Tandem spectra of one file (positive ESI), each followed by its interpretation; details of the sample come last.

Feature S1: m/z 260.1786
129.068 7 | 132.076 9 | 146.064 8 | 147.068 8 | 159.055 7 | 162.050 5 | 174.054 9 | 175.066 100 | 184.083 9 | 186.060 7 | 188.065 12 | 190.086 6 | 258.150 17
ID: Likely calcium adduct ion: CaC11H28N2O2+. Observed at 5.2 min.

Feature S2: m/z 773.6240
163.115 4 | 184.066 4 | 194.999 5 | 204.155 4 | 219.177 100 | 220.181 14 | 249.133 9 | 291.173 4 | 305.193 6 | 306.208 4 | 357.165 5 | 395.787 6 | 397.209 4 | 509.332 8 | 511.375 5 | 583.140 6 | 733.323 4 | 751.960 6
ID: Ion formula probably C55H81O2+. Observed at 6.9 min.
Candidates for C55H80O2 [M+H]+, with the chance of each: Cc1c(C(C)(C)C)cc(Cc2c(C)c(Cc3cc(C(C)(C)C)c(O)c(C(C)(C)C)c3)c(C)c(Cc3cc(C(C)(C)C)c(O)c(C(C)(C)C)c3)c2C)cc1C(C)(C)C: 38%; something else: 62%
Peak formulas, by exact mass: 219.177 = C15H23O+; 291.173 = C21H23O+; 305.193 = C22H25O+; 357.165 = C28H21+

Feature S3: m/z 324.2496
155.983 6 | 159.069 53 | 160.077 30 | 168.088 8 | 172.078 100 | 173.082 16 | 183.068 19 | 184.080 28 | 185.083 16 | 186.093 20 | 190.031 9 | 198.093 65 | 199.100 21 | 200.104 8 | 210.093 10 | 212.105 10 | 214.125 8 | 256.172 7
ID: Likely calcium adduct ion: CaC17H36N2O+. Observed at 5.1 min.

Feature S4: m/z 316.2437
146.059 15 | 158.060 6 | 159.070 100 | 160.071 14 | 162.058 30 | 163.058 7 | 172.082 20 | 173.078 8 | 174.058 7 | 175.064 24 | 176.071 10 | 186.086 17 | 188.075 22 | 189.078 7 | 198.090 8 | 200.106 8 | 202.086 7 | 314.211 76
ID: Likely magnesium adduct ion: MgC16H33N2ONa+. Observed at 5.2 min.

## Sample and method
Species: Pseudomonas aeruginosa
Instrument: microTOF LC
Preparation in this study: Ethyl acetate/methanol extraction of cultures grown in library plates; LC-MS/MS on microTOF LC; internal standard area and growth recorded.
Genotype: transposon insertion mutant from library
Extract: ethyl acetate/methanol
Strain: PA14
Data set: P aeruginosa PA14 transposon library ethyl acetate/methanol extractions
